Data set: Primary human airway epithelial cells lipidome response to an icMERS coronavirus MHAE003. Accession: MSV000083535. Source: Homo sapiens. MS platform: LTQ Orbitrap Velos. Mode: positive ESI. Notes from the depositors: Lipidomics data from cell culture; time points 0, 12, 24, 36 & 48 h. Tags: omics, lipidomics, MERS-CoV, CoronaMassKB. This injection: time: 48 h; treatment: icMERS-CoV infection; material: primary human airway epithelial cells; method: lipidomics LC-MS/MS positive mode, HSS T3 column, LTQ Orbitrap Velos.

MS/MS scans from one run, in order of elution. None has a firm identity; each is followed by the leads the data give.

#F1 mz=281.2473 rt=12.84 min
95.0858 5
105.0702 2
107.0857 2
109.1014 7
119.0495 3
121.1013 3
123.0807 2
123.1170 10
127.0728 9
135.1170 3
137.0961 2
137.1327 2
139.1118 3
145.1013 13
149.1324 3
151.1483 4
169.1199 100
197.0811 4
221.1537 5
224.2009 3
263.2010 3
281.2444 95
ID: By mass alone: 123.1170 C9H15+, 109.1014 C8H13+, 95.0858 C7H11+.

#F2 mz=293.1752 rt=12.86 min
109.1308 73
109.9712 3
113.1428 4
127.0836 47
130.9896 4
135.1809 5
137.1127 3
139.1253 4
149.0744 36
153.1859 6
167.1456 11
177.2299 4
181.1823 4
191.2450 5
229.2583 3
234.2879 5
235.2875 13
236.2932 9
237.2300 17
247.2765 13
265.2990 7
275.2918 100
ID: Ion formula C17H25O4+; adduct and structure open. This scan alone may not settle the call. Much of the strong signal is not assigned to this ion.

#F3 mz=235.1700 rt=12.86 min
95.0857 1 C7H11+
97.1013 1 C7H13+
109.1013 1 C8H13+
113.0601 1 C6H9O2+
121.1009 1 C9H13+
123.1171 1 C9H15+
135.0806 1 C9H11O+
149.0601 1 C9H9O2+ (loss of C6H14)
151.0755 1 C9H11O2+ (loss of C6H12)
161.0966 1 C11H13O+ (loss of C4H10O)
165.0912 2 C10H13O2+ (loss of C5H10)
175.1118 1 C12H15O+ (loss of C3H8O)
177.0906 1 C11H13O2+ (loss of C4H10)
178.0944 2
178.1228 1
179.1068 3 C11H15O2+ (loss of C4H8)
193.0207 1
193.1226 1 C12H17O2+ (loss of C3H6)
217.1221 1
217.1594 1 C15H21O+ (loss of H2O)
217.1954 2
235.1694 100 C15H23O2+ (precursor)
ID: Ion C15H23O2+, likely [M+H]+ of C15H22O2; structure open. Confidence 0.77.

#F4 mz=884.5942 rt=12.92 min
117.0912 6 C6H13O2+
121.0649 23 C8H9O+
131.0704 13 C6H11O3+
133.0861 100 C6H13O3+
135.0805 2
147.0805 23 C10H11O+
149.0961 8 C10H13O+
163.1121 4 C11H15O+
165.0911 19 C10H13O2+
167.1068 4
175.0965 7 C8H15O4+
177.1122 21 C8H17O4+
191.1069 6 C12H15O2+
193.1223 4
209.1169 5 C12H17O3+
211.1331 4
233.1901 65 C16H25O+
247.2057 3
259.2059 8 C18H27O+
275.2367 4 C19H31O+
277.2165 82 C18H29O2+
321.2424 4
ID: Ion C44H86NO16+, likely [M+NH4]+ of C44H82O16; structure open. Confidence 0.72.
Structure candidates for C44H82O16 [M+NH4]+, most likely first: CC(C)(C)CC(C)(C)c1ccc(OCCOCCOCCOCCOCCOCCOCCOCCOCCOCCOCCOCCOCCOCCOCCO)cc1: 42% | CCCCCCCCc1ccc(OCCOCCOCCOCCOCCOCCOCCOCCOCCOCCOCCOCCOCCOCCOCCO)cc1: 12% | none of these: 46%

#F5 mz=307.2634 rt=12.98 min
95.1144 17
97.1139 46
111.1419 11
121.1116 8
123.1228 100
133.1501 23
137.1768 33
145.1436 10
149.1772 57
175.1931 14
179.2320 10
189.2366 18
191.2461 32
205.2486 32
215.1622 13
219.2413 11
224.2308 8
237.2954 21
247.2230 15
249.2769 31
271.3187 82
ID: Tentative composition C20H35O2+. This scan alone may not settle the call. Much of the strong signal is not assigned to this ion.

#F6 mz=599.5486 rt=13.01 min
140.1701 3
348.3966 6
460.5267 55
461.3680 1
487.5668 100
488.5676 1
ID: Likely inorganic or metal-containing ion. This scan alone may not settle the call. Confidence 0.75.

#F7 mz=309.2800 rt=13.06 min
95.0857 36 C7H11+
97.1014 17 C7H13+
107.0858 14 C8H11+
109.1013 100 C8H13+
113.0599 17 C6H9O2+
121.1014 18 C9H13+
123.1170 52 C9H15+
127.1118 18 C8H15O+
135.0806 25 C9H11O+
135.1170 20 C10H15+
137.1327 28 C10H17+
140.1436 11
149.0599 21
149.1328 32 C11H17+
151.1483 36 C11H19+
155.1067 13 C9H15O2+
163.1482 19 C12H19+
177.1635 16 C13H21+
197.1146 14
233.2263 15 C17H29+ (loss of C3H8O2)
291.2322 26
309.2759 47 C20H37O2+ (precursor)
ID: Ion C20H37O2+, likely [M+H]+ of C20H36O2; structure open. Confidence 0.78.

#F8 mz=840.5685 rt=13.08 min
117.0910 4 C6H13O2+
121.0648 20 C8H9O+
131.0704 13 C6H11O3+
133.0860 100 C6H13O3+
147.0805 20 C10H11O+
149.0962 7 C10H13O+
163.1116 4
165.0910 17 C10H13O2+
167.1066 3
175.0966 7 C8H15O4+
177.1121 22 C8H17O4+
191.1066 6 C12H15O2+
193.1219 3
209.1171 5 C12H17O3+
211.1333 3
231.1734 3
233.1900 56 C16H25O+
259.2058 8 C18H27O+
275.2374 3
277.2165 76 C18H29O2+
303.2323 3
321.2424 4 C20H33O3+
ID: Ion C42H82NO15+, likely [M+NH4]+ of C42H78O15; structure open. Confidence 0.90.
Structure candidates for C42H78O15 [M+NH4]+, most likely first: Triton X-100.14, CC(C)(C)CC(C)(C)c1ccc(OCCOCCOCCOCCOCCOCCOCCOCCOCCOCCOCCOCCOCCOCCO)cc1: 45% | CCCCCCCCc1ccc(OCCOCCOCCOCCOCCOCCOCCOCCOCCOCCOCCOCCOCCOCCO)cc1: 15% | none of these: 40%

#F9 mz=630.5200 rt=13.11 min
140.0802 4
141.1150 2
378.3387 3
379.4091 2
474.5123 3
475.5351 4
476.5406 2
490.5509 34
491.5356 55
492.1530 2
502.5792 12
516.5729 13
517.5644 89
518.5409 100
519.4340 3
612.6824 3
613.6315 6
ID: Likely inorganic or metal-containing ion. Confidence 0.80.

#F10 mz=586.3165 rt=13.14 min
95.0494 1
105.0702 2
107.0495 8 C7H7O+
133.0651 13 C9H9O+
135.0807 100 C9H11O+
147.0807 2
161.0963 2
173.0963 12 C12H13O+
191.1069 4 C12H15O2+
285.1490 23 C18H21O3+
325.1806 23 C21H25O3+
419.2225 2
457.2388 2
569.2908 5 C36H41O6+ (loss of NH3)
ID: [M+NH4]+ of C36H40O6; a weak lead is CC(C)(c1ccc(O)cc1)c1ccc(OCC(O)COc2ccc(C(C)(C)c3ccc(OCC4CO4)cc3)cc2)cc1 or something close to it. Class: Benzene and substituted derivatives. Confidence 0.50.
Structure candidates for C36H40O6 [M+NH4]+, most likely first: CC(C)(c1ccc(O)cc1)c1ccc(OCC(O)COc2ccc(C(C)(C)c3ccc(OCC4CO4)cc3)cc2)cc1: 39% | CC1(C)c2ccc(cc2)OCC(O)COc2ccc(cc2)C(C)(C)c2ccc(cc2)OCC(O)COc2ccc1cc2: 32% | none of these: 29%

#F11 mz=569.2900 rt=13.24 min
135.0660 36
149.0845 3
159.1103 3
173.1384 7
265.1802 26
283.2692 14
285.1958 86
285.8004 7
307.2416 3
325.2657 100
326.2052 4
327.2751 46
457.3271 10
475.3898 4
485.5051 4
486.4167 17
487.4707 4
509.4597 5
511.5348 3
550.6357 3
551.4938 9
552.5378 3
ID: Tentative composition C36H41O6+. This scan alone may not settle the call. Much of the strong signal is not assigned to this ion.

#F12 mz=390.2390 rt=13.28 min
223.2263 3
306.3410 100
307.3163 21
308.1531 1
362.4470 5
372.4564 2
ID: Tentative composition C21H32N3O4+. This scan alone may not settle the call. Much of the strong signal is not assigned to this ion.

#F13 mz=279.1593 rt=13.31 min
95.0858 28 C7H11+
107.0857 9 C8H11+
109.1014 30 C8H13+
121.1011 15 C9H13+
123.1171 23 C9H15+
135.1169 13 C10H15+
137.0962 18 C9H13O+
137.1324 11 C10H17+
139.1119 8 C9H15O+
149.0234 100 C8H5O3+
149.0599 39 C9H9O2+
149.1329 9 C11H17+
151.1120 9 C10H15O+
151.1480 8 C11H19+
163.1119 8 C11H15O+
163.1482 9 C12H19+
177.1274 10 C12H17O+
209.1534 9 C13H21O2+ (loss of C3H2O2)
221.1896 12
243.2110 10
261.1852 23
261.2213 35
ID: Ion C16H23O4+, likely [M+H]+ of C16H22O4; structure open. Class: Benzene and substituted derivatives. Confidence 1.00.
Structure candidates for C16H22O4 [M+H]+, most likely first: Dibutyl phthalate, CCCCOC(=O)c1ccccc1C(=O)OCCCC: 17% | Diisobutyl phthalate, CC(C)COC(=O)c1ccccc1C(=O)OCC(C)C: 9% | Octyl hydrogen phthalate, CCCCCCCCOC(=O)c1ccccc1C(=O)O: 6% | none of these: 68%

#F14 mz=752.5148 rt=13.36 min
117.0911 3
121.0650 19 C8H9O+
131.0704 10 C6H11O3+
133.0861 100 C6H13O3+
147.0806 15 C10H11O+
149.0963 6 C10H13O+
163.1119 4
165.0912 20 C10H13O2+
167.1069 4
175.0967 6 C8H15O4+
177.1122 23 C8H17O4+
191.1068 6 C12H15O2+
193.1225 4
209.1174 7 C12H17O3+
211.1331 4
221.1388 4
233.1902 50 C16H25O+
259.2058 7 C18H27O+
275.2370 4
277.2167 79 C18H29O2+
303.2323 3
321.2430 6 C20H33O3+
ID: [M+NH4]+ of C38H70O13; a weak lead is CC(C)(C)CC(C)(C)c1ccc(OCCOCCOCCOCCOCCOCCOCCOCCOCCOCCOCCOCCO)cc1 or something close to it. Confidence 0.51.
Structure candidates for C38H70O13 [M+NH4]+, most likely first: CC(C)(C)CC(C)(C)c1ccc(OCCOCCOCCOCCOCCOCCOCCOCCOCCOCCOCCOCCO)cc1: 42% | CCCCCCCCc1ccc(OCCOCCOCCOCCOCCOCCOCCOCCOCCOCCOCCOCCO)cc1: 17% | none of these: 41%

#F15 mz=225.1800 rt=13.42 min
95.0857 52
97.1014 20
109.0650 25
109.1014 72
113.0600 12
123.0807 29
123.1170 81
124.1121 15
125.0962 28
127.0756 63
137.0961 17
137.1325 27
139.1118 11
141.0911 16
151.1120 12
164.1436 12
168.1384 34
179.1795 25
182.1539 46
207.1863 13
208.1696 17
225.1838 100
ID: No confident match or formula.
